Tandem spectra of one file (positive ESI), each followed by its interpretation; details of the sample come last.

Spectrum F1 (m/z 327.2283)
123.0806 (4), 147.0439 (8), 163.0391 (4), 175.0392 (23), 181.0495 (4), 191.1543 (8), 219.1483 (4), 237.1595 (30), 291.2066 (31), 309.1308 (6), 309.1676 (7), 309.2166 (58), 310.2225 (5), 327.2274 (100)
Tentative composition C17H31N2O4+. RT = 166 s.
Peak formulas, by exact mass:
m/z 123.0806 C8H11O+
m/z 147.0439 C9H7O2+
m/z 163.0391 C9H7O3+
m/z 175.0392 C10H7O3+
m/z 191.1543 C12H19N2+
m/z 237.1595 C13H21N2O2+
m/z 291.2066 C17H27N2O2+
m/z 309.2166 C17H29N2O3+
m/z 327.2274 precursor

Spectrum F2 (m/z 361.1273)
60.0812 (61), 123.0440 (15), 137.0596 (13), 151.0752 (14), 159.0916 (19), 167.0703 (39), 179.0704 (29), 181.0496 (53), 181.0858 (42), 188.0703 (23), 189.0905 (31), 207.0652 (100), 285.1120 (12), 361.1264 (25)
Likely formula C19H20O7 ([M+H]+, ion C19H21O7+). RT = 180 s.
Peak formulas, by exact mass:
m/z 123.0440 C7H7O2+
m/z 137.0596 C8H9O2+
m/z 151.0752 C9H11O2+
m/z 167.0703 C9H11O3+
m/z 179.0704 C10H11O3+
m/z 181.0496 C9H9O4+
m/z 181.0858 C10H13O3+
m/z 189.0905 C12H13O2+
m/z 207.0652 C11H11O4+
m/z 285.1120 C17H17O4+
m/z 361.1264 precursor
Ranked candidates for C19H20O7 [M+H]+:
COc1cc(C2CC(=O)c3c(O)c(C)c(O)c(C)c3O2)cc(O)c1OC: 0.15
COc1cc(OC)c2c(c1)OC(c1cc(OC)c(O)c(OC)c1)CC2=O: 0.05
COc1cc(C2CC(=O)c3c(O)c(C)c(O)c(C)c3O2)cc(OC)c1O: 0.04
COc1cc(C2CC(=O)c3ccc(OC)c(OC)c3O2)cc(O)c1OC: 0.04
none of these: 0.72

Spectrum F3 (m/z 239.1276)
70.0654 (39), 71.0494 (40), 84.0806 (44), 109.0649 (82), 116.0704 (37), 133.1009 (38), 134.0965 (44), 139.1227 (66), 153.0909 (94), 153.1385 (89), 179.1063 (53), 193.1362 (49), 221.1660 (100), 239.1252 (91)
Losses from the precursor: C2H4O2 to 179.1063. By mass alone: 134.0965 C9H12N+, 133.1009 C10H13+, 116.0704 C5H10NO2+, 109.0649 C7H9O+, 84.0806 C5H10N+, 71.0494 C4H7O+, 70.0654 C4H8N+. Commonly read as 84.0806 (lysine or pipecolate immonium), 70.0654 (proline immonium), though other structures fit. RT = 182 s

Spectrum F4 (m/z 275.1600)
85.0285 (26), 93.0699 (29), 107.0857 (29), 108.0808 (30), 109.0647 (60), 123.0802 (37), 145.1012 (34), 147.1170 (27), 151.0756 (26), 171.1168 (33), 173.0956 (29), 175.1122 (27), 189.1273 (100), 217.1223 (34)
By mass alone: 147.1170 C11H15+, 123.0802 C8H11O+, 109.0647 C7H9O+, 108.0808 C7H10N+, 107.0857 C8H11+, 93.0699 C7H9+, 85.0285 C4H5O2+. RT = 187 s

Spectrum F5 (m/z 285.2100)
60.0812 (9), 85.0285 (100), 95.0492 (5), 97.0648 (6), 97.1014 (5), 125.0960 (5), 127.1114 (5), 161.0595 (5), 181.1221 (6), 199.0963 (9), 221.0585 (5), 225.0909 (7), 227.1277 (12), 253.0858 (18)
By mass alone: 97.1014 C7H13+, 85.0285 C4H5O2+, 60.0812 C3H10N+. Commonly read as 85.0285 (the acylcarnitine marker), though other structures fit. RT = 202 s

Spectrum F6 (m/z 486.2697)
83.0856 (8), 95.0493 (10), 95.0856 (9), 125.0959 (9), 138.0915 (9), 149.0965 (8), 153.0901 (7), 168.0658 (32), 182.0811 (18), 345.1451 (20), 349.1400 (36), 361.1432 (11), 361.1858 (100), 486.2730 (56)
By mass alone: 168.0658 C8H10NO3+, 149.0965 C10H13O+, 138.0915 C8H12NO+, 125.0959 C8H13O+, 95.0856 C7H11+, 95.0493 C6H7O+, 83.0856 C6H11+. RT = 216 s

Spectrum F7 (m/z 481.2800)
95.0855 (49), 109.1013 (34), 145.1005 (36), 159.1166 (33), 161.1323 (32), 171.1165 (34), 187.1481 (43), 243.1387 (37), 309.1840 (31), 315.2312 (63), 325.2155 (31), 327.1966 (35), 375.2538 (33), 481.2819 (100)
Tentative composition C26H41O8+. RT = 230 s.
Peak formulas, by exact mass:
m/z 95.0855 C7H11+
m/z 109.1013 C8H13+
m/z 145.1005 C11H13+
m/z 159.1166 C12H15+
m/z 161.1323 C12H17+
m/z 171.1165 C13H15+
m/z 187.1481 C14H19+
m/z 243.1387 C16H19O2+
m/z 315.2312 C21H31O2+
m/z 375.2538 C23H35O4+
m/z 481.2819 precursor

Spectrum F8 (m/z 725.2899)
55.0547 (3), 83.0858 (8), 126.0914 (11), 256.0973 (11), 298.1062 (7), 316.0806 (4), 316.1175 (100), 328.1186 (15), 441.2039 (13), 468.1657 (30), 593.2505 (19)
By mass alone: 126.0914 C7H12NO+, 83.0858 C6H11+. RT = 231 s

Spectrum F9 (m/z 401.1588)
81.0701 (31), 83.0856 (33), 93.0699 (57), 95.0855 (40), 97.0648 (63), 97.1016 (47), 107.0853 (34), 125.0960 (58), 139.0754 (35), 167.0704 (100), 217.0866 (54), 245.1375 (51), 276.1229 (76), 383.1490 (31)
Likely formula C22H24O7 ([M+H]+, ion C22H25O7+). RT = 232 s.
Peak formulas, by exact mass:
m/z 81.0701 C6H9+
m/z 83.0856 C6H11+
m/z 93.0699 C7H9+
m/z 95.0855 C7H11+
m/z 97.0648 C6H9O+
m/z 97.1016 C7H13+
m/z 107.0853 C8H11+
m/z 125.0960 C8H13O+
m/z 139.0754 C8H11O2+
m/z 167.0704 C9H11O3+
m/z 217.0866 C13H13O3+
m/z 383.1490 C22H23O6+
Ranked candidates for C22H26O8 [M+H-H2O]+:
syringaresinol, COc1cc(C2OCC3C(c4cc(OC)c(O)c(OC)c4)OCC23)cc(OC)c1O: 0.10
none of these: 0.90

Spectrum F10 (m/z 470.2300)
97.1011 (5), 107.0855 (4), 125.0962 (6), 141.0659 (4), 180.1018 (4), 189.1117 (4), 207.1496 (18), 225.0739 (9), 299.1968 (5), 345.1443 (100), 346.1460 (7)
By mass alone: 125.0962 C8H13O+, 97.1011 C7H13+. RT = 239 s

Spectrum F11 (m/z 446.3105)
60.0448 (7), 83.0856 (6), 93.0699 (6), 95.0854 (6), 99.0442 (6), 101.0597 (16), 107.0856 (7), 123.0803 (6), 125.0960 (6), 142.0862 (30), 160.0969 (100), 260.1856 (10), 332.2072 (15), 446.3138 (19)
Tentative composition C23H44NO7+. RT = 240 s.
Peak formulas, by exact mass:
m/z 60.0448 C2H6NO+
m/z 83.0856 C6H11+
m/z 93.0699 C7H9+
m/z 95.0854 C7H11+
m/z 99.0442 C5H7O2+
m/z 101.0597 C5H9O2+
m/z 107.0856 C8H11+
m/z 123.0803 C8H11O+
m/z 125.0960 C8H13O+
m/z 142.0862 C7H12NO2+
m/z 160.0969 C7H14NO3+
m/z 260.1856 C13H26NO4+
m/z 332.2072 C16H30NO6+
m/z 446.3138 precursor
Ranked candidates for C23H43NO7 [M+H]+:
CCC1CCC(C)C(OC2C(C)CC(C)C(OC3OCC(C)(O)C(NC)C3O)C2O)O1: 0.18
none of these: 0.82

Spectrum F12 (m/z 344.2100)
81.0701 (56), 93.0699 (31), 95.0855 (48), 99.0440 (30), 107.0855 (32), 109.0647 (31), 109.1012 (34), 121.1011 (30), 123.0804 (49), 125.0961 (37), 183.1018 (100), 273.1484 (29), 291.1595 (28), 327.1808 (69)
By mass alone: 125.0961 C8H13O+, 123.0804 C8H11O+, 109.1012 C8H13+, 109.0647 C7H9O+, 107.0855 C8H11+, 99.0440 C5H7O2+, 95.0855 C7H11+, 93.0699 C7H9+, 81.0701 C6H9+. RT = 240 s

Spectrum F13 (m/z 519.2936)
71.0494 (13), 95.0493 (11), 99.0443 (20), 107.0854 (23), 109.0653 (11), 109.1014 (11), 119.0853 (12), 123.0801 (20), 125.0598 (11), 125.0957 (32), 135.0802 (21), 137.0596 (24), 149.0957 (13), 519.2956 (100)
Likely formula C27H44O8 ([M+Na]+, ion C27H44NaO8+). RT = 245 s.
Peak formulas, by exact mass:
m/z 71.0494 C4H7O+
m/z 95.0493 C6H7O+
m/z 99.0443 C5H7O2+
m/z 107.0854 C8H11+
m/z 109.0653 C7H9O+
m/z 109.1014 C8H13+
m/z 119.0853 C9H11+
m/z 123.0801 C8H11O+
m/z 125.0598 C7H9O2+
m/z 125.0957 C8H13O+
m/z 135.0802 C9H11O+
m/z 137.0596 C8H9O2+
m/z 149.0957 C10H13O+
m/z 519.2956 precursor
Ranked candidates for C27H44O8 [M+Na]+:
muristerone a, CC(C)CCC(O)C(C)(O)C1CCC2(O)C3=CC(=O)C4(O)CC(O)C(O)CC4(C)C3C(O)CC12C: 0.07
CC(C)(O)CCC(O)C(C)(O)C1CCC2(O)C3=CC(=O)C4(O)CC(O)C(O)CC4(C)C3CCC12C: 0.06
Turkesterone, CC(C)(O)CCC(O)C(C)(O)C1CCC2(O)C3=CC(=O)C4CC(O)C(O)CC4(C)C3C(O)CC12C: 0.06
none of these: 0.81

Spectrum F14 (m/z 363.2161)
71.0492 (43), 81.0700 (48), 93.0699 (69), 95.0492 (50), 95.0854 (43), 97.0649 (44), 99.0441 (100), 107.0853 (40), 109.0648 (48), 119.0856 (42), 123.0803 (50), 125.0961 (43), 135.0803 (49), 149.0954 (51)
Likely formula C21H30O5 ([M+H]+, ion C21H31O5+). RT = 251 s.
Peak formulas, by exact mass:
m/z 71.0492 C4H7O+
m/z 81.0700 C6H9+
m/z 93.0699 C7H9+
m/z 95.0492 C6H7O+
m/z 95.0854 C7H11+
m/z 97.0649 C6H9O+
m/z 99.0441 C5H7O2+
m/z 107.0853 C8H11+
m/z 109.0648 C7H9O+
m/z 119.0856 C9H11+
m/z 123.0803 C8H11O+
m/z 125.0961 C8H13O+
m/z 135.0803 C9H11O+
m/z 149.0954 C10H13O+

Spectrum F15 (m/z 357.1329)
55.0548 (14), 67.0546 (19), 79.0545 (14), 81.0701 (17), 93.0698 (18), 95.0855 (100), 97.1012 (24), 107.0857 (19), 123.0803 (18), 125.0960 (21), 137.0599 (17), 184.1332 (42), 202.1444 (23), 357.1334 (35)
Tentative composition C20H21O6+. RT = 254 s.
Peak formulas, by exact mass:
m/z 55.0548 C4H7+
m/z 67.0546 C5H7+
m/z 79.0545 C6H7+
m/z 81.0701 C6H9+
m/z 93.0698 C7H9+
m/z 95.0855 C7H11+
m/z 97.1012 C7H13+
m/z 107.0857 C8H11+
m/z 123.0803 C8H11O+
m/z 125.0960 C8H13O+
m/z 137.0599 C8H9O2+
m/z 357.1334 precursor

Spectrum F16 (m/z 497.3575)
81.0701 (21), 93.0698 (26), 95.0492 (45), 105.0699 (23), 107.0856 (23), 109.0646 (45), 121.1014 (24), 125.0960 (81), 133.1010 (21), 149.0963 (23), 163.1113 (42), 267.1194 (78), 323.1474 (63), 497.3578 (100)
Tentative composition C27H49N2O6+. RT = 260 s.
Peak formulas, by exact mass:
m/z 81.0701 C6H9+
m/z 93.0698 C7H9+
m/z 95.0492 C6H7O+
m/z 105.0699 C8H9+
m/z 107.0856 C8H11+
m/z 109.0646 C7H9O+
m/z 125.0960 C8H13O+
m/z 133.1010 C10H13+
m/z 149.0963 C10H13O+
m/z 163.1113 C11H15O+
m/z 497.3578 precursor

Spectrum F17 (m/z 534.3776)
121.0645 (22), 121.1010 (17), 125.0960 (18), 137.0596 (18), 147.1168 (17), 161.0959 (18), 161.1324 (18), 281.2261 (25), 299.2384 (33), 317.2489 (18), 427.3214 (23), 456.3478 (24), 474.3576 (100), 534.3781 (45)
Losses from the precursor: C2H4O2 to 474.3576. By mass alone: 161.1324 C12H17+, 147.1168 C11H15+, 125.0960 C8H13O+, 121.0645 C8H9O+. RT = 262 s

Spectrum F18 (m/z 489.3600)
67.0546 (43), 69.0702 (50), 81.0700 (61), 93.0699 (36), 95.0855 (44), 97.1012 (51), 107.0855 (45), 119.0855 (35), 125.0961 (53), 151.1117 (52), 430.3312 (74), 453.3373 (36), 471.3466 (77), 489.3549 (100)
By mass alone: 151.1117 C10H15O+, 125.0961 C8H13O+, 119.0855 C9H11+, 107.0855 C8H11+, 97.1012 C7H13+, 95.0855 C7H11+, 93.0699 C7H9+, 81.0700 C6H9+, 69.0702 C5H9+, 67.0546 C5H7+. RT = 264 s

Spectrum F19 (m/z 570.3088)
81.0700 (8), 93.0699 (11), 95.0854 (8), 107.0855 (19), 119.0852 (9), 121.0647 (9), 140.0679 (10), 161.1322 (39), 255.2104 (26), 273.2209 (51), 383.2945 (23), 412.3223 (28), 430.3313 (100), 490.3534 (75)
Likely formula C29H47NO8S ([M+H]+, ion C29H48NO8S+). RT = 265 s.
Peak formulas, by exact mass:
m/z 81.0700 C6H9+
m/z 93.0699 C7H9+
m/z 95.0854 C7H11+
m/z 107.0855 C8H11+
m/z 119.0852 C9H11+
m/z 121.0647 C8H9O+
m/z 161.1322 C12H17+
m/z 255.2104 C19H27+
m/z 273.2209 C19H29O+
m/z 383.2945 C26H39O2+
m/z 412.3223 C27H42NO2+
m/z 430.3313 C27H44NO3+
m/z 490.3534 C29H48NO5+

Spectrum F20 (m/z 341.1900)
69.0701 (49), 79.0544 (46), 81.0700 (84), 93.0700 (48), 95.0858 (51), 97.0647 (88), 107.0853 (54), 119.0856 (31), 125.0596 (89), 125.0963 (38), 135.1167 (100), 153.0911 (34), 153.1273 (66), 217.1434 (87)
By mass alone: 153.1273 C10H17O+, 153.0911 C9H13O2+, 135.1167 C10H15+, 125.0963 C8H13O+, 125.0596 C7H9O2+, 119.0856 C9H11+, 107.0853 C8H11+, 97.0647 C6H9O+, 95.0858 C7H11+, 93.0700 C7H9+, 81.0700 C6H9+, 79.0544 C6H7+, 69.0701 C5H9+. RT = 273 s

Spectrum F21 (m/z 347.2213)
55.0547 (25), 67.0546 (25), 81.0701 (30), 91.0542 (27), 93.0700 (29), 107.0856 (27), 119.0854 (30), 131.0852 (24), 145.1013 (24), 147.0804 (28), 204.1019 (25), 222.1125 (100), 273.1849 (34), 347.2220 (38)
Likely formula C21H30O4 ([M+H]+, ion C21H31O4+). RT = 274 s.
Peak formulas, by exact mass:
m/z 55.0547 C4H7+
m/z 67.0546 C5H7+
m/z 81.0701 C6H9+
m/z 91.0542 C7H7+
m/z 93.0700 C7H9+
m/z 107.0856 C8H11+
m/z 119.0854 C9H11+
m/z 131.0852 C10H11+
m/z 145.1013 C11H13+
m/z 147.0804 C10H11O+
m/z 273.1849 C18H25O2+
m/z 347.2220 precursor

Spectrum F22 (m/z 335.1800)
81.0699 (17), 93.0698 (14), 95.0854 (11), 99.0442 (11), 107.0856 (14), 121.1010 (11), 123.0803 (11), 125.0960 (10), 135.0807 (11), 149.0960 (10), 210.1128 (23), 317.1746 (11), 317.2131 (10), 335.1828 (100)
Formula candidates: C14H27N2O7+, score 0.13. By mass alone: 149.0960 C10H13O+, 135.0807 C9H11O+, 125.0960 C8H13O+, 123.0803 C8H11O+, 107.0856 C8H11+, 99.0442 C5H7O2+, 95.0854 C7H11+, 93.0698 C7H9+, 81.0699 C6H9+. RT = 278 s

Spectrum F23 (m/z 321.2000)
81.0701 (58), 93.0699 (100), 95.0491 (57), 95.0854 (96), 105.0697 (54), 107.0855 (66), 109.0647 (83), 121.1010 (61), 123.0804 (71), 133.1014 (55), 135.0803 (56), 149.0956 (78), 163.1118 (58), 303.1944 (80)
By mass alone: 163.1118 C11H15O+, 135.0803 C9H11O+, 133.1014 C10H13+, 123.0804 C8H11O+, 109.0647 C7H9O+, 107.0855 C8H11+, 105.0697 C8H9+, 95.0854 C7H11+, 95.0491 C6H7O+, 93.0699 C7H9+, 81.0701 C6H9+. RT = 278 s

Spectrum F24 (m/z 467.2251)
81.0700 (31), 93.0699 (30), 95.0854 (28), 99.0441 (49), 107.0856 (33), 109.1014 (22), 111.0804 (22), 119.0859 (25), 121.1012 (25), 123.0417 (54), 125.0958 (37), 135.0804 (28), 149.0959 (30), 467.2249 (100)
Tentative composition C22H36NaO9+. Another ion of the same compound would help confirm this. RT = 283 s.
Peak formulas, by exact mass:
m/z 81.0700 C6H9+
m/z 93.0699 C7H9+
m/z 95.0854 C7H11+
m/z 99.0441 C5H7O2+
m/z 107.0856 C8H11+
m/z 109.1014 C8H13+
m/z 111.0804 C7H11O+
m/z 119.0859 C9H11+
m/z 123.0417 C5H8NaO2+
m/z 125.0958 C8H13O+
m/z 135.0804 C9H11O+
m/z 149.0959 C10H13O+
m/z 467.2249 precursor

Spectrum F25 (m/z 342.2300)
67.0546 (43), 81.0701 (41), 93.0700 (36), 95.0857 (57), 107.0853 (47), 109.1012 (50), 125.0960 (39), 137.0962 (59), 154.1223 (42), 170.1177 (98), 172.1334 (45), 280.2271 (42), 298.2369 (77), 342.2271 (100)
By mass alone: 154.1223 C9H16NO+, 137.0962 C9H13O+, 125.0960 C8H13O+, 109.1012 C8H13+, 107.0853 C8H11+, 95.0857 C7H11+, 93.0700 C7H9+, 81.0701 C6H9+, 67.0546 C5H7+. RT = 290 s

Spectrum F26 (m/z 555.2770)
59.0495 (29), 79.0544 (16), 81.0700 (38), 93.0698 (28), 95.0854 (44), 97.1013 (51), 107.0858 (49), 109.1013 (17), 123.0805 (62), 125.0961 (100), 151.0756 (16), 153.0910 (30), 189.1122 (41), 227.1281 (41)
Formula candidates: C26H44NaO11+, score 0.36. By mass alone: 151.0756 C9H11O2+, 125.0961 C8H13O+, 123.0805 C8H11O+, 109.1013 C8H13+, 107.0858 C8H11+, 97.1013 C7H13+, 95.0854 C7H11+, 93.0698 C7H9+, 81.0700 C6H9+, 79.0544 C6H7+, 59.0495 C3H7O+. RT = 296 s

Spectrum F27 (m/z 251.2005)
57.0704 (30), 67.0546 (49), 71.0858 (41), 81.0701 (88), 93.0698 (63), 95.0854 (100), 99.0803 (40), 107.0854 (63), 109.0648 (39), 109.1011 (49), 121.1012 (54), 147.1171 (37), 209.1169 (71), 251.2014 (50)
Likely formula C16H26O2 ([M+H]+, ion C16H27O2+). This scan alone may not settle the call. RT = 313 s.
Peak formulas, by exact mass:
m/z 57.0704 C4H9+
m/z 67.0546 C5H7+
m/z 71.0858 C5H11+
m/z 81.0701 C6H9+
m/z 93.0698 C7H9+
m/z 95.0854 C7H11+
m/z 99.0803 C6H11O+
m/z 107.0854 C8H11+
m/z 109.0648 C7H9O+
m/z 109.1011 C8H13+
m/z 147.1171 C11H15+
m/z 251.2014 precursor

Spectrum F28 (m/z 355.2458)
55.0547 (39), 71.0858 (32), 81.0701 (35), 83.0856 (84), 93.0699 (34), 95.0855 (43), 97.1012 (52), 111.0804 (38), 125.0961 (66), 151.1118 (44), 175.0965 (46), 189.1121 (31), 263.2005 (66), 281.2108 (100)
Tentative composition C20H35O5+. This scan alone may not settle the call. RT = 315 s.
Peak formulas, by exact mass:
m/z 55.0547 C4H7+
m/z 71.0858 C5H11+
m/z 81.0701 C6H9+
m/z 83.0856 C6H11+
m/z 93.0699 C7H9+
m/z 95.0855 C7H11+
m/z 97.1012 C7H13+
m/z 111.0804 C7H11O+
m/z 125.0961 C8H13O+
m/z 151.1118 C10H15O+
m/z 175.0965 C8H15O4+
m/z 189.1121 C9H17O4+
m/z 263.2005 C17H27O2+
m/z 281.2108 C17H29O3+

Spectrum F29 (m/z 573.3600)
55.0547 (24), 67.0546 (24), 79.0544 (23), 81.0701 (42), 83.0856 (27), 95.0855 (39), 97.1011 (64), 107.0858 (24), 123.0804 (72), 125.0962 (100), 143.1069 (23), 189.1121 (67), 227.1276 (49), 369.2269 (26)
Tentative composition C30H53O10+. Another ion of the same compound would help confirm this. RT = 319 s.
Peak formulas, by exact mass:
m/z 55.0547 C4H7+
m/z 67.0546 C5H7+
m/z 79.0544 C6H7+
m/z 81.0701 C6H9+
m/z 83.0856 C6H11+
m/z 95.0855 C7H11+
m/z 97.1011 C7H13+
m/z 107.0858 C8H11+
m/z 123.0804 C8H11O+
m/z 125.0962 C8H13O+
m/z 143.1069 C8H15O2+
m/z 189.1121 C9H17O4+
m/z 227.1276 C12H19O4+
m/z 369.2269 C20H33O6+

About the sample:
Species: Homo sapiens
MS platform: Q Exactive
Material: stool
Treatment: baseline (normal sleep)
Method: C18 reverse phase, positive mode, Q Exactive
Time: visit 2
Extract: ethanol-water (9:1)
Dataset: ONR Primary - Stool
Tags: metabolomics, GNPS, Humans, Sleep
